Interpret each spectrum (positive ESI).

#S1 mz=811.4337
70.0656 92 C4H8N+
72.0812 34 C4H10N+
74.0604 11 C3H8NO+
84.0447 17 C4H6NO+
84.0810 28 C5H10N+
86.0967 89 C5H12N+
101.0712 12 C4H9N2O+
102.0551 12 C4H8NO2+
110.0714 23 C5H8N3+
120.0811 26 C8H10N+
129.1024 21
136.0759 27 C8H10NO+
201.1236 10 C9H17N2O3+
215.1398 12 C10H19N2O3+
312.1676 17
494.2574 13
496.2552 41
524.2495 12
579.3285 11
609.3404 20
708.4052 11 C35H55N7NaO7+
811.4348 100 precursor
Interpretation: C38H60N8NaO10+; most likely C38H60N8O10 as [M+Na]+. No structure assigned. Likely class: Polypeptides. This ion alone may not settle the call. Estimated probability 0.90. RT = 3.5 min

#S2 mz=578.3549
70.0656 47 C4H8N+
72.0812 30 C4H10N+
84.0447 12 C4H6NO+
84.0810 17 C5H10N+
86.0967 100 C5H12N+
87.1000 6
102.0551 7 C4H8NO2+
110.0715 15 C5H8N3+
120.0811 20 C8H10N+
129.1024 18
136.0761 13 C8H10NO+
143.1179 6 C7H15N2O+
157.1339 6 C8H17N2O+
159.0920 6 C10H11N2+
171.1129 5 C8H15N2O2+
201.1243 5 C9H17N2O3+
215.1391 8 C10H19N2O3+
324.1899 10 C14H27N3NaO4+
421.2428 19 C19H34N4NaO5+
465.2687 20 C21H38N4NaO6+
534.3258 10 C25H45N5NaO6+ (C2H4O lost)
578.3542 50 precursor
Interpretation: C27H49N5NaO7+; most likely C27H49N5O7 as [M+Na]+. No structure assigned. This ion alone may not settle the call. Estimated probability 0.81. RT = 3.5 min

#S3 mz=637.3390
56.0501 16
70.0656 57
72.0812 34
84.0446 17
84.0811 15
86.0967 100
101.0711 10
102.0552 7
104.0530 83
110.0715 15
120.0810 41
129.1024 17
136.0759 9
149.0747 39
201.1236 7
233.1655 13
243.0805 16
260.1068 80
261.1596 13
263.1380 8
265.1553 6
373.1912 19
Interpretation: Small ions: 136.0759 C8H10NO+, 120.0810 C8H10N+, 110.0715 C5H8N3+, 102.0552 C4H8NO2+, 101.0711 C4H9N2O+, 86.0967 C5H12N+, 84.0811 C5H10N+, 84.0446 C4H6NO+, 72.0812 C4H10N+, 70.0656 C4H8N+, 56.0501 C3H6N+. Often a marker: 120.0810 (phenylalanine immonium), 110.0715 (histidine immonium), 86.0967 (leucine or isoleucine immonium); isomers are possible. RT = 3.5 min

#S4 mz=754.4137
56.0500 8 C3H6N+
70.0656 77 C4H8N+
72.0812 37 C4H10N+
74.0604 7 C3H8NO+
84.0447 22 C4H6NO+
84.0810 20 C5H10N+
86.0967 100 C5H12N+
87.0556 7 C3H7N2O+
101.0711 12 C4H9N2O+
102.0552 10 C4H8NO2+
104.0530 7
110.0715 18 C5H8N3+
120.0811 26 C8H10N+
129.1025 19
136.0760 11 C8H10NO+
183.1497 10 C10H19N2O+
187.1445 15 C9H19N2O2+
201.1247 6
324.1895 6
425.2165 12
508.2767 8
754.4131 55 precursor
Interpretation: C36H57N7NaO9+; most likely C36H57N7O9 as [M+Na]+. No structure assigned. This ion alone may not settle the call. Estimated probability 0.76. RT = 3.5 min

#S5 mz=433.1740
56.0499 2
60.0448 1
70.0656 19 C4H8N+
72.0812 12 C4H10N+
84.0446 4 C4H6NO+
84.0809 5 C5H10N+
86.0967 46 C5H12N+
87.1000 3
102.0555 2
110.0717 6
120.0811 13 C8H10N+
129.1026 5
136.0756 3 C8H10NO+
141.1027 2
159.0917 3 C10H11N2+
433.1742 100 precursor
Interpretation: Best ion formula, uncertain: C23H26N2NaO5+. Estimated probability 0.70. RT = 3.5 min

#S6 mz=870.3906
70.0656 37 C4H8N+
72.0811 9 C4H10N+
74.0604 12 C3H8NO+
84.0447 10 C4H6NO+
84.0811 9 C5H10N+
86.0967 87 C5H12N+
120.0810 11 C8H10N+
129.1024 11
136.0761 73 C8H10NO+
201.1238 100 C9H17N2O3+
217.0826 18
229.1189 39
249.1604 15 C14H21N2O2+
251.1029 21 C12H15N2O4+
277.1545 11 C15H21N2O3+
279.0973 15 C13H15N2O5+
312.1558 11
319.1660 12
330.1669 10
427.1818 9
445.1932 13
608.2589 10
Interpretation: Best ion formula, uncertain: C38H60N7O14S+. Estimated probability 0.65. RT = 3.6 min

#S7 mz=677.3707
56.0500 4 C3H6N+
70.0656 100 C4H8N+
72.0812 21 C4H10N+
84.0446 7 C4H6NO+
84.0811 8 C5H10N+
86.0967 60 C5H12N+
104.0530 6 C4H10NS+
110.0715 7 C5H8N3+
120.0810 77 C8H10N+
127.0868 17 C6H11N2O+
129.1027 9
136.0761 7 C8H10NO+
150.0587 17 C5H12NO2S+
155.0818 91 C7H11N2O2+
177.1027 15 C10H13N2O+
199.1810 8 C11H23N2O+
205.0976 8 C11H13N2O2+
274.1545 4 C15H20N3O2+
297.1268 25
302.1503 32
451.2019 68 C21H31N4O5S+
452.2039 7
Interpretation: Best ion formula, uncertain: C33H53N6O7S+. Estimated probability 0.62. RT = 3.6 min

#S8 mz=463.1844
70.0656 5 C4H8N+
72.0812 4 C4H10N+
84.0444 2 C4H6NO+
84.0811 3 C5H10N+
86.0966 14 C5H12N+
110.0714 2
120.0810 5 C8H10N+
126.0221 10
129.1024 3
159.1170 2 C12H15+
199.0369 3 C10H8NaO3+
199.1485 2 C15H19+
208.0641 2 C13H8N2O+•
209.1331 3 C16H17+
213.1645 2 C16H21+
227.1427 2 C16H19O+
287.1374 2 C14H20N2NaO3+
319.2423 3
337.2534 4
338.2554 2
448.1614 2 C23H25N2NaO6+•
463.1847 100 precursor
Interpretation: [M+Na]+ of C24H28N2O6; best candidate, uncertain: Diferuloyl putrescine, COc1cc(C=CC(=O)NCCCCNC(=O)C=Cc2ccc(O)c(OC)c2)ccc1O. Estimated probability 0.64. RT = 3.6 min.
Chance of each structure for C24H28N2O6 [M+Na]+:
  Diferuloyl putrescine, COc1cc(C=CC(=O)NCCCCNC(=O)C=Cc2ccc(O)c(OC)c2)ccc1O 64%
  COc1ccc(C=CC(=O)NCCCCNC(=O)C=Cc2ccc(OC)c(O)c2)cc1O 5%
  something else 31%

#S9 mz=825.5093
70.0655 82 C4H8N+
86.0966 74 C5H12N+
90.0552 6 C3H8NO2+
102.0551 8 C4H8NO2+
127.0868 12 C6H11N2O+
155.0818 78 C7H11N2O2+
187.0717 7 C7H11N2O4+
197.1289 7 C10H17N2O2+
199.1808 35 C11H23N2O+
203.1397 10 C9H19N2O3+
215.1397 6 C10H19N2O3+
227.1758 30 C12H23N2O2+
243.1345 8
256.1294 15 C11H18N3O4+
284.1243 100 C12H18N3O5+
285.1275 6
300.1557 9 C13H22N3O5+
369.2140 15
397.2090 39
486.2567 79 C21H36N5O8+
487.2599 9
599.3413 6
Interpretation: Best ion formula, uncertain: C39H69N8O11+. Estimated probability 0.77. RT = 3.6 min

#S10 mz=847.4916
70.0656 84 C4H8N+
72.0812 31 C4H10N+
84.0447 21 C4H6NO+
84.0812 22 C5H10N+
86.0968 100 C5H12N+
101.0712 15 C4H9N2O+
102.0552 12 C4H8NO2+
110.0717 19 C5H8N3+
120.0810 19 C8H10N+
129.1028 28
136.0759 15 C8H10NO+
159.0924 9 C10H11N2+
201.1239 9 C9H17N2O3+
278.1128 9
324.1179 12
437.2008 16
488.3242 16
508.2393 8
534.3256 26
617.3629 27
663.3789 16
847.4933 61 precursor
Interpretation: Best ion formula, uncertain: C39H68N8NaO11+. This ion alone may not settle the call. Estimated probability 0.75. RT = 3.6 min

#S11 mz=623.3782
70.0656 77 C4H8N+
72.0812 11 C4H10N+
84.0447 8 C4H6NO+
84.0810 11 C5H10N+
86.0967 100 C5H12N+
102.0552 9 C4H8NO2+
110.0715 9 C5H8N3+
120.0811 10 C8H10N+
127.0869 8 C6H11N2O+
129.1024 11
155.0819 48 C7H11N2O2+
159.0920 8 C10H11N2+
173.0926 5 C7H13N2O3+
199.1808 19 C11H23N2O+
227.1759 18 C12H23N2O2+
256.1295 10 C11H18N3O4+
284.1245 57 C12H18N3O5+
300.1559 5 C13H22N3O5+
369.2142 7 C17H29N4O5+
397.2094 20 C18H29N4O6+
482.2994 5
510.2932 11 C24H40N5O7+
Interpretation: Best ion formula, uncertain: C30H51N6O8+. The call may need more than this one scan. Estimated probability 0.68. RT = 3.6 min.
Chance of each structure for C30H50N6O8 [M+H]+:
  CCC(C)C(NC(=O)C1CCCN1)C(=O)N1CCCC1C(=O)N1CCCC1C(=O)NC(C(=O)NC(C(=O)O)C(C)C)C(C)O (in silico) 10%
  something else 90%

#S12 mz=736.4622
70.0656 92 C4H8N+
72.0812 26 C4H10N+
84.0446 12 C4H6NO+
84.0811 19 C5H10N+
86.0967 100 C5H12N+
102.0552 11 C4H8NO2+
110.0713 12 C5H8N3+
120.0811 25 C8H10N+
127.0870 7 C6H11N2O+
129.1024 22
136.0762 8 C8H10NO+
155.0818 38 C7H11N2O2+
159.0920 8 C10H11N2+
199.1810 18 C11H23N2O+
201.1243 8 C9H17N2O3+
227.1760 20 C12H23N2O2+
243.1347 7
256.1295 7 C11H18N3O4+
284.1246 52
369.2149 8 C17H29N4O5+
397.2098 31 C18H29N4O6+
623.3820 8 C35H51N4O6+
Interpretation: Best ion formula, uncertain: C36H62N7O9+. This ion alone may not settle the call. Estimated probability 0.56. RT = 3.6 min

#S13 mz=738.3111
56.0501 5 C3H6N+
70.0656 54 C4H8N+
72.0812 25 C4H10N+
74.0604 9 C3H8NO+
84.0448 15 C4H6NO+
84.0812 17 C5H10N+
86.0967 57 C5H12N+
101.0712 7 C4H9N2O+
102.0554 5 C4H8NO2+
110.0716 13 C5H8N3+
120.0811 100 C8H10N+
129.1025 16
136.0760 7 C8H10NO+
155.0818 5 C7H11N2O2+
159.0922 7 C10H11N2+
188.0714 14 C11H10NO2+
201.1237 5 C9H17N2O3+
205.0987 9
263.1027 18 C13H15N2O4+
320.1266 8 C16H14N7O+
345.1565 6
376.1518 6
Interpretation: Best ion formula, uncertain: C35H44N7O11+. This scan alone may not settle the call. Estimated probability 0.89. RT = 3.6 min

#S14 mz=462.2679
81.0701 11 C6H9+
105.0700 10 C8H9+
119.0858 10 C9H11+
126.0221 100 C2H8NO3S+
133.1013 11 C10H13+
145.1014 12 C11H13+
147.1171 15 C11H15+
157.1016 10 C12H13+
159.1171 37 C12H15+
161.1327 30 C12H17+
173.1328 11 C13H17+
175.1483 12 C13H19+
185.1328 17 C14H17+
199.1484 24 C15H19+
208.0642 25 C7H14NO4S+
209.1328 14 C16H17+
213.1641 20 C16H21+
223.1487 9 C17H19+
227.1439 9 C16H19O+
319.2423 27 C24H31+
337.2529 45 C24H33O+
462.2679 52 precursor
Interpretation: Best ion formula, uncertain: C26H40NO4S+. Estimated probability 0.64. RT = 3.6 min

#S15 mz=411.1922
72.0812 5 C4H10N+
86.0967 4
89.1076 4 C4H13N2+
145.0288 22 C9H5O2+
147.0444 40 C9H7O2+ coumaroyl acylium
177.0550 100 C10H9O3+ feruloyl acylium
178.0583 5
218.1183 6 C13H16NO2+
235.1446 26 C13H19N2O2+
248.1281 3
265.1551 19 C14H21N2O3+
Interpretation: [M+H]+ of C23H26N2O5, probably COc1cc(C=CC(=O)NCCCCNC(=O)C=Cc2ccc(O)cc2)ccc1O. Estimated probability 0.73. RT = 3.7 min.
Chance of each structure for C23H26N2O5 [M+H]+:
  COc1cc(C=CC(=O)NCCCCNC(=O)C=Cc2ccc(O)cc2)ccc1O 73%
  Coumaroyl feruloylputrescine, COc1cc(C=CC(=O)N(CCCCN)C(=O)C=Cc2ccc(O)cc2)ccc1O 4%
  something else 23%

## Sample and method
Sample origin: Mus musculus
Instrument: Q Exactive
Extract: methanol-water (1:1)
Method: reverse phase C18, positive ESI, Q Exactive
Study: ABX 3D Mouse Plates 1-16
Repository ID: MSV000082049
